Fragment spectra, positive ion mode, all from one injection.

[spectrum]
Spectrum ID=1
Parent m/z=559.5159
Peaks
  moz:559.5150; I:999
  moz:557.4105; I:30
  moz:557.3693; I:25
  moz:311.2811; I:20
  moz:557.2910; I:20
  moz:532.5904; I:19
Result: Likely inorganic or metal-containing ion. This scan alone may not settle the call. Confidence 0.78. Eluted at 8.7 min.

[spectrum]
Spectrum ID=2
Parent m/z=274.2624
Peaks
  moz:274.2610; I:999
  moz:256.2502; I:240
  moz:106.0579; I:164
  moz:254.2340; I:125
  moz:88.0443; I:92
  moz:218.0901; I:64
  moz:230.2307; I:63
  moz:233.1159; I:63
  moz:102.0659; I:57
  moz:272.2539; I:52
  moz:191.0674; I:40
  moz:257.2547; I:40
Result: Precursor loses H2O to 256.2502. No formula scored well. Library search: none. Eluted at 7.7 min.

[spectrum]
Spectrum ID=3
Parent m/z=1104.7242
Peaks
  moz:682.6365; I:999; annotation:C42H84NO5+
  moz:683.6395; I:432
  moz:684.6428; I:126
  moz:664.6207; I:63
  moz:282.2683; I:60
  moz:300.2814; I:53
Result: Tentatively MIPC-D (C24), CCCCCCCCCCCCCCCCCCCCCC(O)C(O)C(=O)NC(COP(=O)(O)OC1C(O)C(O)C(O)C(O)C1OC1OC(CO)C(O)C(O)C1O)C(O)C(O)CCCCCCCCCCCCCC or a related isomer (C54H106NO19P, [M+H]+). Confidence 0.52. Eluted at 5.2 min.
Ranked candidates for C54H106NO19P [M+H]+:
- MIPC-D (C24), CCCCCCCCCCCCCCCCCCCCCC(O)C(O)C(=O)NC(COP(=O)(O)OC1C(O)C(O)C(O)C(O)C1OC1OC(CO)C(O)C(O)C1O)C(O)C(O)CCCCCCCCCCCCCC (16%)
- other (84%)

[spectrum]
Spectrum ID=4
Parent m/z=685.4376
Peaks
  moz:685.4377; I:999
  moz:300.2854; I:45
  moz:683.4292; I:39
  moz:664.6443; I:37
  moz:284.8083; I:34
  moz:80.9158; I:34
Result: Ion formula C42H63NaO4P+; adduct and structure open. Another ion of the same compound would help confirm this. Eluted at 7.2 min.

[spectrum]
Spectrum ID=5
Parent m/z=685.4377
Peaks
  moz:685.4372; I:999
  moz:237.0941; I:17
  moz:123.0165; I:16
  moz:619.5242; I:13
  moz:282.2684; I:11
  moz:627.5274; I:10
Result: Ion formula C42H63NaO4P+; adduct and structure open. Another ion of the same compound would help confirm this. Eluted at 8.3 min.

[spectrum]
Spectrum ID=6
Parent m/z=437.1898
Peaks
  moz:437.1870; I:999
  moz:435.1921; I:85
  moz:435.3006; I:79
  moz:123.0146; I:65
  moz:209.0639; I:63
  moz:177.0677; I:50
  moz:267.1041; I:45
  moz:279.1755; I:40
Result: Tentative composition C25H29N2O3S+. This scan alone may not settle the call. Eluted at 8.9 min.

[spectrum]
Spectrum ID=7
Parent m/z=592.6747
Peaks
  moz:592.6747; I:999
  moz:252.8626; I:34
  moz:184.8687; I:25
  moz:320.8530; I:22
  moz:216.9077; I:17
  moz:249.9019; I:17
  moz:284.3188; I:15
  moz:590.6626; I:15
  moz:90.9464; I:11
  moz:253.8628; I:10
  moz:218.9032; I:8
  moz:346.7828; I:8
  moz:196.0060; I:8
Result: Likely inorganic or metal-containing ion. Confidence 0.65. Eluted at 9.3 min.

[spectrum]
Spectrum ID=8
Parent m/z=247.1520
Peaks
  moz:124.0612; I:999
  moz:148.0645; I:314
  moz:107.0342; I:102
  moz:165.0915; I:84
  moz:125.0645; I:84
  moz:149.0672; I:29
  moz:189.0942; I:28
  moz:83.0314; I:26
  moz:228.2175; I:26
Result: No formula scored well. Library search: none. Eluted at 8.4 min.

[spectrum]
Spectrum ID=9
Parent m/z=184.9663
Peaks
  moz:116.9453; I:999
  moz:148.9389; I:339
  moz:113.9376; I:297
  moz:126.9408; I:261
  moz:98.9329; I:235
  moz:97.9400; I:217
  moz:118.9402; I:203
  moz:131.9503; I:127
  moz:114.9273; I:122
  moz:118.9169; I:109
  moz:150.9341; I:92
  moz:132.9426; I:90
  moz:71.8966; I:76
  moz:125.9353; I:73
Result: Likely inorganic or metal-containing ion. Confidence 0.80. Eluted at 9.5 min.

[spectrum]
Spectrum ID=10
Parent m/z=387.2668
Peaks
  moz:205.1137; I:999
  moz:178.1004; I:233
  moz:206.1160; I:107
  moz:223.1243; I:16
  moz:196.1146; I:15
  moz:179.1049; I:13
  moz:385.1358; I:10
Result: Tentative formulas, best first: C21H40O4P+ 0.28. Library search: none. Eluted at 3.3 min.

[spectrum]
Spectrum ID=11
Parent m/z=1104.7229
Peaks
  moz:682.6368; I:999
  moz:683.6380; I:570
  moz:664.6243; I:139; annotation:C42H82NO4+
  moz:684.6424; I:117
  moz:300.2814; I:71
  moz:680.6508; I:63
  moz:282.2677; I:42
  moz:942.6700; I:31
  moz:685.6453; I:27
  moz:301.2862; I:26
  moz:681.6688; I:26
  moz:265.2379; I:25
  moz:700.6376; I:24
  moz:943.6620; I:23
Result: Tentatively MIPC-D (C24), CCCCCCCCCCCCCCCCCCCCCC(O)C(O)C(=O)NC(COP(=O)(O)OC1C(O)C(O)C(O)C(O)C1OC1OC(CO)C(O)C(O)C1O)C(O)C(O)CCCCCCCCCCCCCC or a related isomer (C54H106NO19P, [M+H]+). Confidence 0.52. Eluted at 6.3 min.
Ranked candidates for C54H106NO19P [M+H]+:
- MIPC-D (C24), CCCCCCCCCCCCCCCCCCCCCC(O)C(O)C(=O)NC(COP(=O)(O)OC1C(O)C(O)C(O)C(O)C1OC1OC(CO)C(O)C(O)C1O)C(O)C(O)CCCCCCCCCCCCCC (16%)
- other (84%)

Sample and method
Mass spectrometer: impact HD
Run details: run type: blank
Study: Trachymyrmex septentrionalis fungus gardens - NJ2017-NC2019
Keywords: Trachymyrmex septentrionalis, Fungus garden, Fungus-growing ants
